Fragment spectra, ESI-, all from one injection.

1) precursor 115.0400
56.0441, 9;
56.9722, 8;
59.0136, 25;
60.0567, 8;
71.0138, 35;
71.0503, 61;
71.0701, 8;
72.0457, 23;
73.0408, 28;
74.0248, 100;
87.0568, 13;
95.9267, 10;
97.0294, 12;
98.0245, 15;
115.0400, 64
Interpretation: Ion formula C5H7O3-; adduct and structure open. RT = 10.9 min CE 40.

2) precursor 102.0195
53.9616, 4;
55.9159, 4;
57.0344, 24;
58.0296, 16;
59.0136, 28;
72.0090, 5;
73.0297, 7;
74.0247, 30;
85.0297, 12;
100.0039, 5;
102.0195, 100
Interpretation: Tentatively N-formylglycine, O=CNCC(=O)O (C3H5NO3, [M-H]-). Likely class: Carboxylic acids and derivatives. RT = 10.8 min CE 40.
Chance of each structure for C3H5NO3 [M-H]-: N-formylglycine, O=CNCC(=O)O (70%); not listed (30%)
Peaks: 102.0195 C3H4NO3- (precursor); 74.0247 C2H4NO2- (loss of CO); 72.0090 C2H2NO2- (loss of CH2O); 59.0136 C2H3O2- (loss of HNCO); 58.0296 C2H4NO- (loss of CO2)

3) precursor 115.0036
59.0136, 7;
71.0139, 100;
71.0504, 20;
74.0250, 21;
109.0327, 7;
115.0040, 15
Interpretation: Tentatively Fumaric acid, O=C(O)C=CC(=O)O (C4H4O4, [M-H]-). RT = 10.1 min CE 40.
Chance of each structure for C4H4O4 [M-H]-: Fumaric acid, O=C(O)C=CC(=O)O (51%); 5,5-dihydroxyfuran-2-one, O=C1C=CC(O)(O)O1 (8%); 3-hydroxy-4-oxobut-2-enoic acid, O=CC(O)=CC(=O)O (8%); not listed (33%)
Peaks: 115.0040 C4H3O4- (precursor); 71.0139 C3H3O2- (loss of CO2); 59.0136 C2H3O2- (loss of C2O2)

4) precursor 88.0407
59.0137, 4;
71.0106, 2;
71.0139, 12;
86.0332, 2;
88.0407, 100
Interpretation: Best ion formula, uncertain: C3H6NO2-. May be an in-source fragment. RT = 10.7 min CE 40.
Peaks: 71.0139 C3H3O2- (loss of NH3); 59.0137 C2H3O2- (loss of CH3N)

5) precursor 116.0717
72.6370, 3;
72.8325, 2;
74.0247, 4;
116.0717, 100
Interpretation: Ion formula C5H10NO2-; adduct and structure open. A better scan would help confirm this. RT = 11.3 min CE 40.

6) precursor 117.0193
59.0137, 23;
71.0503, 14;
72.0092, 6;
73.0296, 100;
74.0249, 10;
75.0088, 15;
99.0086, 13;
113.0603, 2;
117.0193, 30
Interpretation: [M-H]- of C4H6O4, probably Succinic acid, O=C(O)CCC(=O)O. The spectrum may be mixed. RT = 10.9 min CE 40.
Chance of each structure for C4H6O4 [M-H]-: Succinic acid, O=C(O)CCC(=O)O (77%); not listed (23%)
Peaks: 117.0193 C4H5O4- (precursor); 99.0086 C4H3O3- (loss of H2O); 75.0088 C2H3O3- (loss of C2H2O); 73.0296 C3H5O2- (loss of CO2); 59.0137 C2H3O2- acetate or sugar cross-ring ion

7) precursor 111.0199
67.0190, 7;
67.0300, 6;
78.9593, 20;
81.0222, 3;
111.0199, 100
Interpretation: Ion formula C4H3N2O2-; adduct and structure open. RT = 11.3 min CE 40.

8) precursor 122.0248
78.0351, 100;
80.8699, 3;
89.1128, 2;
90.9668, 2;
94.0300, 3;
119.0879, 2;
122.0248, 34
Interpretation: Tentatively nicotinic acid, O=C(O)c1cccnc1 (C6H5NO2, [M-H]-). RT = 10.3 min CE 40.
Chance of each structure for C6H5NO2 [M-H]-: nicotinic acid, O=C(O)c1cccnc1 (52%); Isonicotinic acid, O=C(O)c1ccncc1 (9%); not listed (39%)
Peaks: 122.0248 C6H4NO2- (precursor); 78.0351 C5H4N- (loss of CO2)

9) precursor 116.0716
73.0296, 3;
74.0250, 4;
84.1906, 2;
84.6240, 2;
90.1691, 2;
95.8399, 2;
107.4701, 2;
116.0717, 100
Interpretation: Ion formula C5H10NO2-; adduct and structure open. RT = 11.1 min CE 40.

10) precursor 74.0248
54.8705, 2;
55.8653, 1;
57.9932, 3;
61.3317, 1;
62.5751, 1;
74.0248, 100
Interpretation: Ion formula C2H4NO2-; adduct and structure open. May be an in-source fragment. RT = 10.5 min CE 40.

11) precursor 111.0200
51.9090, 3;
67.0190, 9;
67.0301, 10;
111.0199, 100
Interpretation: Ion formula C4H3N2O2-; adduct and structure open. RT = 10.0 min CE 40.

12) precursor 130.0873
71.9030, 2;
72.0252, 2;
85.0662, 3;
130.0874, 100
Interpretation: Ion formula C6H12NO2-; adduct and structure open. RT = 11.0 min CE 40.

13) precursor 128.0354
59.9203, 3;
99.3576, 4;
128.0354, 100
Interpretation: Best ion formula, uncertain: C5H6NO3-. May be an in-source fragment. RT = 11.3 min CE 40.

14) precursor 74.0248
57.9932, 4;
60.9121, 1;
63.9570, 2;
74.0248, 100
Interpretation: Likely formula C2H5NO2 ([M-H]-, ion C2H4NO2-). RT = 11.3 min CE 40.
Chance of each structure for C2H5NO2 [M-H]-: Acetohydroxamic acid, CC(=O)NO (42%); Glycine, NCC(=O)O (6%); 1-(hydroxyamino)ethenol, C=C(O)NO (3%); not listed (49%)
Peaks: 74.0248 C2H4NO2- (precursor); 57.9932 CNO2- (loss of CH4)

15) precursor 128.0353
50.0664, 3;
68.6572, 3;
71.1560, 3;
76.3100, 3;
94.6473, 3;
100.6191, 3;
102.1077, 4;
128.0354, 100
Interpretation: Ion formula C5H6NO3-; adduct and structure open. A better scan would help confirm this. RT = 10.9 min CE 40.

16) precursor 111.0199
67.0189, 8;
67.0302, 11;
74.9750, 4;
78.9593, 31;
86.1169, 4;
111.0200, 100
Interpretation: Ion formula C4H3N2O2-; adduct and structure open. RT = 10.9 min CE 40.

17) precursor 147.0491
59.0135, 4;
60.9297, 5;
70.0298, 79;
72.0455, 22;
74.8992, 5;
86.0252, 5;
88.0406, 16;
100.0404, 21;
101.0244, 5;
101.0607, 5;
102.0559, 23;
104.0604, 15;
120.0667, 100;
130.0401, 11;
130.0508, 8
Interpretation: Likely formula C5H9NO4 ([M-H]-, ion C5H8NO4-). The selected precursor is its M+1 isotope peak. RT = 10.4 min CE 40.

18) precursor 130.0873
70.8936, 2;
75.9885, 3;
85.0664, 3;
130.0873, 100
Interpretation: Ion formula C6H12NO2-; adduct and structure open. RT = 10.1 min CE 40.

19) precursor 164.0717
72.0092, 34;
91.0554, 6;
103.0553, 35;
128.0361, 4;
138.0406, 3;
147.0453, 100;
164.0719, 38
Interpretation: [M-H]- of C9H11NO2, probably Phenylalanine, NC(Cc1ccccc1)C(=O)O. Likely class: Carboxylic acids and derivatives. RT = 10.6 min CE 40.
Chance of each structure for C9H11NO2 [M-H]-: Phenylalanine, NC(Cc1ccccc1)C(=O)O (74%); not listed (26%)
Peaks: 164.0719 C9H10NO2- (precursor); 147.0453 C9H7O2- (loss of NH3); 103.0553 C8H7- (loss of CH3NO2); 91.0554 C7H7- from *Cc1ccccc1; 72.0092 C2H2NO2- (loss of C7H8)

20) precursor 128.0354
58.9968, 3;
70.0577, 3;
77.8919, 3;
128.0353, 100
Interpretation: Best ion formula, uncertain: C5H6NO3-. RT = 10.3 min CE 40.

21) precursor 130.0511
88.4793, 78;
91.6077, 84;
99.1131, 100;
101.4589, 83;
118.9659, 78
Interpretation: Best ion formula, uncertain: C5H8NO3-. Another ion of the same compound would help confirm this. The spectrum may be mixed. RT = 11.3 min CE 40.

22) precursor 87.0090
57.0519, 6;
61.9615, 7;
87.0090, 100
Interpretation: Best ion formula, uncertain: C3H3O3-. May be an in-source fragment. RT = 11.4 min CE 40.

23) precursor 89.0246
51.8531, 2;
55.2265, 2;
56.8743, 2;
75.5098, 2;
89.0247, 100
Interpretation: Ion formula C3H5O3-; adduct and structure open. May be an in-source fragment. RT = 10.6 min CE 40.

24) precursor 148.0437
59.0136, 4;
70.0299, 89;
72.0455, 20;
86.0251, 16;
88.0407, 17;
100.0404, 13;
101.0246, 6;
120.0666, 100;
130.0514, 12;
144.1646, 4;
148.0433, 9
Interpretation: Ion formula C5H10NO2S-; adduct and structure open. Likely class: Carboxylic acids and derivatives. RT = 10.8 min CE 40.
Peaks: 148.0433 C5H10NO2S- (precursor); 100.0404 C4H6NO2- (loss of CH4S); 88.0407 C3H6NO2- (loss of C2H4S); 86.0251 C3H4NO2- (loss of C2H6S); 72.0455 C3H6NO- (loss of C2H4OS); 70.0299 C3H4NO- (loss of C2H6OS)

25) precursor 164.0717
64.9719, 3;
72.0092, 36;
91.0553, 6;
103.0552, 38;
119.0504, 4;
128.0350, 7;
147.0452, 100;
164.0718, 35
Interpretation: [M-H]- of C9H11NO2, probably Phenylalanine, NC(Cc1ccccc1)C(=O)O. Likely class: Carboxylic acids and derivatives. RT = 10.2 min CE 40.
Chance of each structure for C9H11NO2 [M-H]-: Phenylalanine, NC(Cc1ccccc1)C(=O)O (73%); not listed (27%)
Peaks: 164.0718 C9H10NO2- (precursor); 147.0452 C9H7O2- (loss of NH3); 119.0504 C8H7O- (loss of CH3NO); 103.0552 C8H7- (loss of CH3NO2); 91.0553 C7H7- from *Cc1ccccc1; 72.0092 C2H2NO2- (loss of C7H8)

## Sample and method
Organism or sample type: Mus musculus
Mass spectrometer: Thermo Q Exactive Orbitrap
Material: T cells
Extract: 80% methanol
Run details: chromatography: HILIC; XBridge Amide (100 x 4.6mm,3.5um)
Accession: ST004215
